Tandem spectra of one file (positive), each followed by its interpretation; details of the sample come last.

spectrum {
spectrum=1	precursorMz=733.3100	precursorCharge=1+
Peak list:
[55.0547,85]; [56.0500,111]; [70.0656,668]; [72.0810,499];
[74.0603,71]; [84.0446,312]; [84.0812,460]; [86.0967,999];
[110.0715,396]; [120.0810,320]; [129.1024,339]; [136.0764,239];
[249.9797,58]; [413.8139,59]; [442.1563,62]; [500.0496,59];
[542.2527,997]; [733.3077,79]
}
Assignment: By mass alone: 136.0764 C8H10NO+, 120.0810 C8H10N+, 110.0715 C5H8N3+, 86.0967 C5H12N+, 84.0812 C5H10N+, 84.0446 C4H6NO+, 74.0603 C3H8NO+, 72.0810 C4H10N+, 70.0656 C4H8N+, 56.0500 C3H6N+, 55.0547 C4H7+. Tentative formulas, best first: C39H49N4O6S2+ (score 0.13, explains 92%). Eluted at 300 s.

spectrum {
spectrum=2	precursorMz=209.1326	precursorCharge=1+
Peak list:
[55.0547,15] C4H7+; [64.8835,17]; [81.0699,24] C6H9+; [93.0700,20] C7H9+;
[95.0857,39] C7H11+; [107.0855,21] C8H11+; [109.1014,18] C8H13+; [117.9595,79];
[126.0221,21]; [149.0601,27]; [149.1327,59]; [153.0912,16];
[167.0856,29] C13H11+; [179.0863,61] C14H11+; [181.1011,35] C14H13+; [194.1091,148] C15H14+•;
[203.9387,33]; [209.1328,999] C16H17+ (precursor)
}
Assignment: Best ion formula, uncertain: C16H17+. (p = 0.85). Eluted at 301 s.

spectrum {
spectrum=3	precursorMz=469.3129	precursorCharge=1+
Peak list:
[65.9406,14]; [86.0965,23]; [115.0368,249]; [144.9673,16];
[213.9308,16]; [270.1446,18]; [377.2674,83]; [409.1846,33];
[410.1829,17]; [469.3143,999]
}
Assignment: By mass alone: 86.0965 C5H12N+. Tentative formulas, best first: C24H46NaO7+ (score 0.09, explains 52%). Eluted at 303 s.

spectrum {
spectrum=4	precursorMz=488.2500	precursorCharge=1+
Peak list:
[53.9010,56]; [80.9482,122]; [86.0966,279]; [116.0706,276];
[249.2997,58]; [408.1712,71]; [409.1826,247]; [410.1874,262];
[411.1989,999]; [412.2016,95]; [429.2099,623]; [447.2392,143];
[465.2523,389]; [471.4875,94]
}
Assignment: By mass alone: 116.0706 C5H10NO2+, 86.0966 C5H12N+. Eluted at 303 s.

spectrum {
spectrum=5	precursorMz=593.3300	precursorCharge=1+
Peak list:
[55.0184,24]; [70.0655,64] C4H8N+; [84.0809,33]; [86.0966,52] C5H12N+;
[92.1303,25]; [110.0497,28]; [120.0805,33]; [124.0758,126] C7H10NO+;
[156.1755,26]; [164.9179,32]; [180.1022,999] C10H14NO2+; [303.1694,472];
[314.0760,29]; [319.1050,30]; [343.1655,68] C19H23N2O4+; [344.1734,33];
[420.3084,34]; [459.9506,34]
}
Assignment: Tentatively Urobilinogen, CCC1=C(C)C(Cc2[nH]c(Cc3[nH]c(CC4NC(=O)C(C)=C4CC)c(C)c3CCC(=O)O)c(CCC(=O)O)c2C)NC1=O (C33H44N4O6, [M+H]+). (p = 0.68). Eluted at 304 s.
Possible structures for C33H44N4O6 [M+H]+ (probability): Urobilinogen, CCC1=C(C)C(Cc2[nH]c(Cc3[nH]c(CC4NC(=O)C(C)=C4CC)c(C)c3CCC(=O)O)c(CCC(=O)O)c2C)NC1=O, p=68%; CCC1=C(C)C(Cc2[nH]c(Cc3[nH]c(CC4NC(=O)C(CC)=C4C)c(C)c3CCC(=O)O)c(CCC(=O)O)c2C)NC1=O, p=6%; none of these, p=26%

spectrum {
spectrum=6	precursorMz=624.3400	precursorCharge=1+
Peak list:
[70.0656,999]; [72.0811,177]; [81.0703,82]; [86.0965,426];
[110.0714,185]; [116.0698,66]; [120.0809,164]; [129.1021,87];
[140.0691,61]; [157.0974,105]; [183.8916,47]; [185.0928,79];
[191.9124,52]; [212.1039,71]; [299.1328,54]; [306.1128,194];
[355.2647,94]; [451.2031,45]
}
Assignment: By mass alone: 157.0974 C7H13N2O2+, 120.0809 C8H10N+, 110.0714 C5H8N3+, 86.0965 C5H12N+, 81.0703 C6H9+, 72.0811 C4H10N+, 70.0656 C4H8N+. Eluted at 304 s.

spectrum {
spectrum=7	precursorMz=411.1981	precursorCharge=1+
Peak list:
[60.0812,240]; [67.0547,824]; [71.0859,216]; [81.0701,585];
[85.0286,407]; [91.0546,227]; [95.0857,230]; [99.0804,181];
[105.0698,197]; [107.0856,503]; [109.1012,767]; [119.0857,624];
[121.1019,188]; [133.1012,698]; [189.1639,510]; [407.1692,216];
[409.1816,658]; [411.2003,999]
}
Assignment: By mass alone: 133.1012 C10H13+, 121.1019 C9H13+, 119.0857 C9H11+, 109.1012 C8H13+, 107.0856 C8H11+, 105.0698 C8H9+, 99.0804 C6H11O+, 95.0857 C7H11+, 91.0546 C7H7+, 85.0286 C4H5O2+, 81.0701 C6H9+, 71.0859 C5H11+, 67.0547 C5H7+, 60.0812 C3H10N+. Tentative formulas, best first: C16H31N2O10+ (score 0.25, explains 96%). Eluted at 304 s.

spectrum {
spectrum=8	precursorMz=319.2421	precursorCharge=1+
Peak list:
[81.0700,13]; [95.0859,22] C7H11+; [123.0441,66]; [131.0858,17];
[141.0549,13]; [157.1021,13]; [159.1179,19] C12H15+; [209.1326,441] C16H17+;
[210.1362,23]; [223.1485,58] C17H19+; [235.1471,14]; [237.1633,17];
[249.1651,14]; [263.0916,15]; [263.1802,51] C20H23+; [277.1955,15];
[301.2137,14]; [319.2425,999] C24H31+ (precursor)
}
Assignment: Best ion formula, uncertain: C24H31+. (p = 0.69). Eluted at 305 s.

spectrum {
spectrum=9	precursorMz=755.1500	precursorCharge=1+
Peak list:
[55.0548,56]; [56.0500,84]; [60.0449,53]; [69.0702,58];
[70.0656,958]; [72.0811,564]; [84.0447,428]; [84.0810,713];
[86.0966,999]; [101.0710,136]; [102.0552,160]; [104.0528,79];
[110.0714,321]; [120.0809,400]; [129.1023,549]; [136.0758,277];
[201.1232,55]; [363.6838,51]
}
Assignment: By mass alone: 136.0758 C8H10NO+, 120.0809 C8H10N+, 110.0714 C5H8N3+, 102.0552 C4H8NO2+, 101.0710 C4H9N2O+, 86.0966 C5H12N+, 84.0810 C5H10N+, 84.0447 C4H6NO+, 72.0811 C4H10N+, 70.0656 C4H8N+, 69.0702 C5H9+, 60.0449 C2H6NO+, 56.0500 C3H6N+, 55.0548 C4H7+. Eluted at 306 s.

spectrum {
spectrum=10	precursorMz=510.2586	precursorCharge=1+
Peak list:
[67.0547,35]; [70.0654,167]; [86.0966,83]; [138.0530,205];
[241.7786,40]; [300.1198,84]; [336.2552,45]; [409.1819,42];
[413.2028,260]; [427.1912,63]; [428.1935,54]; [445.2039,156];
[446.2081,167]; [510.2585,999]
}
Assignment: Best ion formula, uncertain: C26H37N3NaO6+. A better scan would help confirm this. Eluted at 307 s.

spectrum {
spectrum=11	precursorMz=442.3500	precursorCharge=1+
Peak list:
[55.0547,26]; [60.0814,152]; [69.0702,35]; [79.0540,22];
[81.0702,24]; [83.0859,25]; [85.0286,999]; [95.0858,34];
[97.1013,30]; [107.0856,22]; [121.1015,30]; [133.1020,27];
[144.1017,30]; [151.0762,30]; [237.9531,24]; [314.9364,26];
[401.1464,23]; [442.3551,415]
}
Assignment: By mass alone: 85.0286 C4H5O2+, 60.0814 C3H10N+. Eluted at 309 s.

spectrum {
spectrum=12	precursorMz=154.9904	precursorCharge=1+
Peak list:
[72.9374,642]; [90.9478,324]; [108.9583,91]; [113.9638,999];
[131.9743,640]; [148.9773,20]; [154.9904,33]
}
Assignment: Likely inorganic or metal-containing ion. (p = 0.80). Eluted at 310 s.

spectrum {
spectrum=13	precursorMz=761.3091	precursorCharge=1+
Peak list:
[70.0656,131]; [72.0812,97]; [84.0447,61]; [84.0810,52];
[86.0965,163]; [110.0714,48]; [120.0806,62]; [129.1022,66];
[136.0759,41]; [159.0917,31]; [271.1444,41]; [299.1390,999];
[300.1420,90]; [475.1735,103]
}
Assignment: By mass alone: 120.0806 C8H10N+, 86.0965 C5H12N+, 84.0810 C5H10N+, 84.0447 C4H6NO+, 72.0812 C4H10N+, 70.0656 C4H8N+. Eluted at 311 s.

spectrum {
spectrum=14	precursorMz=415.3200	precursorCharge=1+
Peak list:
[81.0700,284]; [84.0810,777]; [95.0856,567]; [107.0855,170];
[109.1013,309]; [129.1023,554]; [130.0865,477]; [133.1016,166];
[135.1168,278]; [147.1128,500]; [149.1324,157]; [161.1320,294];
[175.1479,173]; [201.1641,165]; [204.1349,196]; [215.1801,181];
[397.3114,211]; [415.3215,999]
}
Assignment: By mass alone: 149.1324 C11H17+, 147.1128 C6H15N2O2+, 135.1168 C10H15+, 133.1016 C10H13+, 130.0865 C6H12NO2+, 109.1013 C8H13+, 107.0855 C8H11+, 95.0856 C7H11+, 84.0810 C5H10N+, 81.0700 C6H9+. Eluted at 312 s.

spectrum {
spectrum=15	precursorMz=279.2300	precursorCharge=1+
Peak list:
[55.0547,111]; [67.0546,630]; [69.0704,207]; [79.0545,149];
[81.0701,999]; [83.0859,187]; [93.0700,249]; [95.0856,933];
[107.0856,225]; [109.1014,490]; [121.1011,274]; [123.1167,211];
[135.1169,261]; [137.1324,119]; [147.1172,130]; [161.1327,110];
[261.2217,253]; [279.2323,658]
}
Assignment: By mass alone: 137.1324 C10H17+, 135.1169 C10H15+, 123.1167 C9H15+, 121.1011 C9H13+, 107.0856 C8H11+, 95.0856 C7H11+, 93.0700 C7H9+, 83.0859 C6H11+, 79.0545 C6H7+, 69.0704 C5H9+, 67.0546 C5H7+, 55.0547 C4H7+. Tentative formulas, best first: C16H32NaO2+ (score 0.09, explains 92%). Eluted at 313 s.

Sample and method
Sample origin: Mus musculus
Mass spectrometer: Q Exactive
Run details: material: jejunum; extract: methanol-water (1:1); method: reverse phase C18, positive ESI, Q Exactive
Dataset: ABX 3D Mouse Plates 1-16
Accession: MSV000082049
